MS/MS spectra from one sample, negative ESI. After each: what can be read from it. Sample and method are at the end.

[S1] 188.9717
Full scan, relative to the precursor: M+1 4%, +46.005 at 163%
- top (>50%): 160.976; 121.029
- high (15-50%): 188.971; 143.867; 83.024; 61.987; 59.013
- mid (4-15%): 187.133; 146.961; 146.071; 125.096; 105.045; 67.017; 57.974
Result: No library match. No confident formula. Losses from the precursor: CO to 160.976, C2H2O to 146.961. Eluted at 12.8 min. CE 24.

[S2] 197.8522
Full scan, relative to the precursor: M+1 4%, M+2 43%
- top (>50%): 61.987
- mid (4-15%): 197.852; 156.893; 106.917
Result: Likely inorganic or metal-containing ion. (p = 0.80). Eluted at 12.9 min. CE 24.

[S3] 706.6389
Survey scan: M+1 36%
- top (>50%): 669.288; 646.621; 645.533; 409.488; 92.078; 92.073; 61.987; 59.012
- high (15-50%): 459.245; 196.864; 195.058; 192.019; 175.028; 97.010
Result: Best ion formula, uncertain: C44H84NO5-. This scan alone may not settle the call. Much of the strong signal is not assigned to this ion. Eluted at 13.0 min. CE 24.

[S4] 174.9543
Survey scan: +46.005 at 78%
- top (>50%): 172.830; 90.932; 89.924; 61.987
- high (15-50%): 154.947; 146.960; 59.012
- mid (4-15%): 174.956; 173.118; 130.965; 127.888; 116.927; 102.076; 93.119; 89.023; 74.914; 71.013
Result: Likely inorganic or metal-containing ion. (p = 0.80). Eluted at 13.0 min. CE 24.

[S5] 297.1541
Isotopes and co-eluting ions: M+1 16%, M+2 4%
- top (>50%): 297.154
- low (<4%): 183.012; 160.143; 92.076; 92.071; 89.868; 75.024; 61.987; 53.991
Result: Composition C16H25O3S-; not identified further. This scan alone may not settle the call. Eluted at 12.8 min. CE 24.

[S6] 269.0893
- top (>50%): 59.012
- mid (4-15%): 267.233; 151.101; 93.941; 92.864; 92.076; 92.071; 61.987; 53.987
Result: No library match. No confident formula. The spectrum may be mixed. Eluted at 12.8 min. CE 24.

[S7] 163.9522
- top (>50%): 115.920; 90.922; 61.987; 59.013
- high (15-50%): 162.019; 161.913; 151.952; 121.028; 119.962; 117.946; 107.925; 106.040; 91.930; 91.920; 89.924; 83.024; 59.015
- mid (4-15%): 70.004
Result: Likely inorganic or metal-containing ion. (p = 0.80) The spectrum may be mixed. Eluted at 12.8 min. CE 24.

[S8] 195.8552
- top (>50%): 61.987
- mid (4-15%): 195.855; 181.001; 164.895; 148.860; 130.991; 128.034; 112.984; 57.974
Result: Likely inorganic or metal-containing ion. (p = 0.80). Eluted at 12.8 min. CE 24.

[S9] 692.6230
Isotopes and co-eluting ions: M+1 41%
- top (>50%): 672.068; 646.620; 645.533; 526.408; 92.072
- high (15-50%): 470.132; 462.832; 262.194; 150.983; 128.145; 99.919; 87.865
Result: Best ion formula, uncertain: C43H82NO5-. This scan alone may not settle the call. Much of the strong signal is not assigned to this ion. Eluted at 13.0 min. CE 24.

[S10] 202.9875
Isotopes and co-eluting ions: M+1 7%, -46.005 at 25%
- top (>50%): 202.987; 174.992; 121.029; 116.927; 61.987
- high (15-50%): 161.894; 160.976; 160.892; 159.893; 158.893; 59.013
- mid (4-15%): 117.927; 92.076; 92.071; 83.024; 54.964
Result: Likely inorganic or metal-containing ion. This scan alone may not settle the call. (p = 0.78). Eluted at 13.1 min. CE 24.

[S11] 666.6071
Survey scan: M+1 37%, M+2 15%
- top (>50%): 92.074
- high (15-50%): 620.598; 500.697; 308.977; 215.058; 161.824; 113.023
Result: Best ion formula, uncertain: C41H80NO5-. Much of the strong signal is not assigned to this ion. Eluted at 13.1 min. CE 24.

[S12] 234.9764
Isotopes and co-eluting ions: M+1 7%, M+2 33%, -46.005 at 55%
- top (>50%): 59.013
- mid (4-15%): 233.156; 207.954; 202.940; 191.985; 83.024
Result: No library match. Formula candidates: C6H4ClN2O6- (44% of fragment height). Eluted at 12.9 min. CE 24.

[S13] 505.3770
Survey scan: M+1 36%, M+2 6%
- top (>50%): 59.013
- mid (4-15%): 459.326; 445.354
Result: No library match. Formula candidates: C28H49N4O4- (80% of fragment height). Eluted at 12.8 min. CE 24.

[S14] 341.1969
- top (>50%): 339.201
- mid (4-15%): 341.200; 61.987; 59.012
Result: Best ion formula, uncertain: C19H31O3S-. The selected precursor is its M+2 isotope peak. (p = 0.67) The spectrum may be mixed. Eluted at 13.0 min. CE 24.

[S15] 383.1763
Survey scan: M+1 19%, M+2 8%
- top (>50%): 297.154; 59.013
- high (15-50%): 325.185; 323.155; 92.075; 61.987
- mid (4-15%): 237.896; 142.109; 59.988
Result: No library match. No confident formula. Losses from the precursor: C2H4O2 to 323.155. Eluted at 12.8 min. CE 24.

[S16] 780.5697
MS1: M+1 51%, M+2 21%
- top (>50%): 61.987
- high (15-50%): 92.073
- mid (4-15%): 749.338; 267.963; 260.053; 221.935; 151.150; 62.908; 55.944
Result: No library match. No confident formula. Eluted at 12.9 min. CE 24.

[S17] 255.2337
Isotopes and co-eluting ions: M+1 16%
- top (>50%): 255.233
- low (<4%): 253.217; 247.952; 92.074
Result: Composition C16H31O2-; not identified further. May be an in-source fragment. Eluted at 13.0 min. CE 24.

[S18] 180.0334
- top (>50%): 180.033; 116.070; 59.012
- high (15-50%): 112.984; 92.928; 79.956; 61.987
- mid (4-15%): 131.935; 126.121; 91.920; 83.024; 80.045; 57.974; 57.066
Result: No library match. No confident formula. Eluted at 12.7 min. CE 24.

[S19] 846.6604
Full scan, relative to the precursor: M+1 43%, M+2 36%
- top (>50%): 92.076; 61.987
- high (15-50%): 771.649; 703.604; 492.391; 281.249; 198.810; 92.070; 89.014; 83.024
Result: Best ion formula, uncertain: C47H93NO9P-. Eluted at 13.0 min. CE 24.

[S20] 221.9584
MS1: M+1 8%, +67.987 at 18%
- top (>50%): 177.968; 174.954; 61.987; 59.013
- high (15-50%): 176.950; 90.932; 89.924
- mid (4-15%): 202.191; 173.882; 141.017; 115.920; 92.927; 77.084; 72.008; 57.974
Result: Likely inorganic or metal-containing ion. (p = 0.80). Eluted at 13.1 min. CE 24.

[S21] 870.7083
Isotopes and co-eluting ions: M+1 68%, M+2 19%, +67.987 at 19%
- top (>50%): 810.680 [C48H92NO8- (loss of C2H4O2)]; 797.651 [C47H89O9- (loss of C3H7NO)]; 648.631 [C42H82NO3-]; 101.023 [C4H5O3-]; 89.023
- high (15-50%): 811.673 [C48H91O9- (loss of C2H5NO)]; 731.095; 649.636; 605.837; 462.662; 316.232 [C20H30NO2-]; 252.200 [C15H26NO2-]; 168.043; 119.034 [C4H7O4-]; 113.024 [C5H5O3-]; 92.076; 71.013 [C3H3O2-]; 61.987
Result: Best ion formula, uncertain: C50H96NO10-. Likely class: Sphingolipids. (p = 0.86). Eluted at 13.0 min. CE 24.

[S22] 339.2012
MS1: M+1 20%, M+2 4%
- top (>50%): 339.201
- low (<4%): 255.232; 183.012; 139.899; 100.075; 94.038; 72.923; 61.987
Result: Best ion formula, uncertain: C19H31O3S-. This scan alone may not settle the call. Eluted at 12.8 min. CE 24.

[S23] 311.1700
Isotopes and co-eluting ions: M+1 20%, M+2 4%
- top (>50%): 311.169 [C17H27O3S- precursor]
- low (<4%): 183.013 [C8H7O3S-]; 61.987
Result: Composition C17H27O3S-; not identified further. Likely class: Benzene and substituted derivatives. This scan alone may not settle the call. (p = 0.96). Eluted at 13.1 min. CE 24.

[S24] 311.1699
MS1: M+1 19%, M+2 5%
- top (>50%): 311.169 [C17H27O3S- precursor]
- low (<4%): 309.151; 183.012 [C8H7O3S-]; 92.076; 61.987
Result: Composition C17H27O3S-; not identified further. Likely class: Benzene and substituted derivatives. This scan alone may not settle the call. (p = 0.96). Eluted at 12.7 min. CE 24.

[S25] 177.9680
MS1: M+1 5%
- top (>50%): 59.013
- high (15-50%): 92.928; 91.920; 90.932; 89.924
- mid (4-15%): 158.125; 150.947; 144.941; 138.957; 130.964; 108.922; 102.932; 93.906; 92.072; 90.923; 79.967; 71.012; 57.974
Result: Likely inorganic or metal-containing ion. (p = 0.80). Eluted at 12.8 min. CE 24.

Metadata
Species: Homo sapiens
Instrument: Thermo Q Exactive Orbitrap
Strain: mobilized peripheral blood CD34+ cells
Material: cultured cells
Sample: group: mPB-CD34+; chromatography: Reversed phase; ACQUITY UPLC HSS T3 (150 x 2.1mm,1.8um)
Project: IFN-inducible phospholipid levels govern endosomal antiviral immunity
Accession: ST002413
